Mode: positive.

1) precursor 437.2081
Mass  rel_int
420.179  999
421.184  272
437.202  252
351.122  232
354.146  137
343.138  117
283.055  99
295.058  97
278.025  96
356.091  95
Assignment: Formula candidates: C20H34N2NaO5S+ 0.72; C25H29N2O5+ 0.23. Top candidate: [M+Na]+ of C20H34N2O5S. Under C20H34N2NaO5S+: peaks explained: 420.179 C20H31NNaO5S+, 351.122 C16H24NaO5S+. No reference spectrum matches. Observed at 230 s.

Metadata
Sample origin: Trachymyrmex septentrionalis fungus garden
Acquired on: maXis
Material: fungus garden
Method: C18 reversed phase, ESI, maXis Q-TOF
Extract: dichloromethane/methanol
Project: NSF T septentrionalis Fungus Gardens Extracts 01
